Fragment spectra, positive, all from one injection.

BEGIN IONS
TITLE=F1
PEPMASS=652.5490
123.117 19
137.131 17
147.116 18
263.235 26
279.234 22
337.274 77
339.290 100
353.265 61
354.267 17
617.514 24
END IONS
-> Best ion formula, uncertain: C39H74NO6+. Eluted at 10.8 min.
Fragment ions: m/z 123.117 C9H15+ | m/z 147.116 C11H15+ | m/z 337.274 C21H37O3+ | m/z 339.290 C21H39O3+ | m/z 617.514 C39H69O5+ loss of H2O + NH3

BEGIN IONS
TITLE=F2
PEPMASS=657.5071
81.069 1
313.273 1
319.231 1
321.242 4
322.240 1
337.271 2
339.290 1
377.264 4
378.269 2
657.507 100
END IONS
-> Likely formula C39H70O6 ([M+Na]+, ion C39H70NaO6+). Eluted at 10.8 min.

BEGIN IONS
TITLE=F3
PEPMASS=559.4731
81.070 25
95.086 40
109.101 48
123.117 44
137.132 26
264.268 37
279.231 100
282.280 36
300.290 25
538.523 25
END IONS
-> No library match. Formula: undetermined. By mass alone: 137.132 C10H17+, 123.117 C9H15+, 109.101 C8H13+, 81.070 C6H9+. Eluted at 10.6 min.

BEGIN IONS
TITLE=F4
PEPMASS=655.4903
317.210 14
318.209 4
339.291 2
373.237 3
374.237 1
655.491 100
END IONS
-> Best ion formula, uncertain: C39H68NaO6+. Eluted at 10.5 min.
Fragment ions: m/z 317.210 C18H30NaO3+ | m/z 339.291 C21H39O3+ | m/z 373.237 C23H33O4+ | m/z 655.491 C39H68NaO6+ (precursor)

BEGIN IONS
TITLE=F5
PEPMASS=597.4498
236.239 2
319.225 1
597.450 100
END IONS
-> Best ion formula, uncertain: C36H62NaO5+. This ion alone may not settle the call. Eluted at 10.5 min.

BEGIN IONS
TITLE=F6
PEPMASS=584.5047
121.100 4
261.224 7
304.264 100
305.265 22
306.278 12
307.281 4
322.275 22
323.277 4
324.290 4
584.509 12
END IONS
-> Likely formula C38H65NO3 ([M+H]+, ion C38H66NO3+). Eluted at 9.8 min.
Ranked candidates for C38H65NO3 [M+H]+: CCC=CCC=CCC=CCCCCCCCC(=O)NCCOC(=O)CCCCCCCC=CCC=CCCCCC (in silico): 0.11 | other: 0.89
Fragment ions: m/z 304.264 C20H34NO+ | m/z 306.278 C20H36NO+ | m/z 322.275 C20H36NO2+ | m/z 584.509 C38H66NO3+ (precursor)

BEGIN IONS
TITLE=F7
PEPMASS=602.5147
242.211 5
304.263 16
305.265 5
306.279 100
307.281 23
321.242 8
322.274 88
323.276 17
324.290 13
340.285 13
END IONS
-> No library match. Ranked ion formulas (unconfirmed): C38H68NO4+ 0.81. Assuming C38H68NO4+: assigned ions: 340.285 C20H38NO3+, 324.290 C20H38NO2+, 322.274 C20H36NO2+, 321.242 C20H33O3+, 306.279 C20H36NO+, 304.263 C20H34NO+, 242.211 C14H28NO2+. Eluted at 10.2 min.

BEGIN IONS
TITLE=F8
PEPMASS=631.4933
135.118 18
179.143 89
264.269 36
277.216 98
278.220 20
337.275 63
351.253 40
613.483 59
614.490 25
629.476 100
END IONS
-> The ion is C39H67O6+. Eluted at 10.1 min.
Fragment ions: m/z 135.118 C10H15+ | m/z 179.143 C12H19O+ | m/z 277.216 C18H29O2+ | m/z 337.275 C21H37O3+ | m/z 351.253 C21H35O4+ | m/z 613.483 C39H65O5+ loss of H2O | m/z 614.490 C39H66O5+•

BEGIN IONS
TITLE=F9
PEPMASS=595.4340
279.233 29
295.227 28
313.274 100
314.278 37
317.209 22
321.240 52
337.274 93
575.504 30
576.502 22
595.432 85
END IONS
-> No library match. Formula: undetermined. Eluted at 10.2 min.

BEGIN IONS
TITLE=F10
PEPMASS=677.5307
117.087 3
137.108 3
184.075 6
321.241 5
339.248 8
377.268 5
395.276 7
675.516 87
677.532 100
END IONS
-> Reads as inorganic or metal-containing ion. Eluted at 10.3 min.

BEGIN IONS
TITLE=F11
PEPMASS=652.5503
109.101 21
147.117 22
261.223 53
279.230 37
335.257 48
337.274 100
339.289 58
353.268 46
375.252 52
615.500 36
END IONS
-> Best ion formula, uncertain: C39H74NO6+. Eluted at 10.4 min.
Fragment ions: m/z 109.101 C8H13+ | m/z 147.117 C11H15+ | m/z 335.257 C21H35O3+ | m/z 337.274 C21H37O3+ | m/z 339.289 C21H39O3+ | m/z 353.268 C21H37O4+

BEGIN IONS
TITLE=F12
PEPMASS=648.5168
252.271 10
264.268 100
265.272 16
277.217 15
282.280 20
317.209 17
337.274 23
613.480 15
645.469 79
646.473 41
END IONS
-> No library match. Formula: undetermined. Mass differences fit H2O + NH3 to 613.480. Eluted at 10.2 min.

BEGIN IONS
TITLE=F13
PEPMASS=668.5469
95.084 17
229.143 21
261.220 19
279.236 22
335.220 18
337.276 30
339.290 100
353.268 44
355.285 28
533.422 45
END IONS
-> Best ion formula, uncertain: C39H74NO7+. Eluted at 10.0 min.
Fragment ions: m/z 229.143 C12H21O4+ | m/z 337.276 C24H35N+• | m/z 339.290 C21H39O3+ | m/z 353.268 C21H37O4+ | m/z 355.285 C21H39O4+

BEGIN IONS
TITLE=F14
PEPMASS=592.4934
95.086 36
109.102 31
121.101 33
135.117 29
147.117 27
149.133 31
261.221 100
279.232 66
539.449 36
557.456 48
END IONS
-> Best ion formula, uncertain: C36H66NO5+. Eluted at 10.5 min.
Fragment ions: m/z 95.086 C7H11+ | m/z 109.102 C8H13+ | m/z 121.101 C9H13+ | m/z 135.117 C10H15+ | m/z 147.117 C11H15+ | m/z 149.133 C11H17+ | m/z 261.221 C18H29O+ | m/z 279.232 C18H31O2+ | m/z 557.456 C36H61O4+ loss of H2O + NH3

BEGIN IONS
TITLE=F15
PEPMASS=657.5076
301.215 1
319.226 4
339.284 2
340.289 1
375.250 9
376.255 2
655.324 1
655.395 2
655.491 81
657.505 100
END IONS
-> The ion is C39H70NaO6+. Eluted at 10.4 min.

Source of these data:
Source given for the study: food metagenome
Acquired on: maXis
Preparation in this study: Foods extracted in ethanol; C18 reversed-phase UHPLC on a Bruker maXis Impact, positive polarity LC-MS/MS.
This injection: material: food; extract: ethanol; method: C18 RP-UHPLC, positive mode, maXis Impact; dose: 1x dilution
Title: FOOD Project - Plate 1
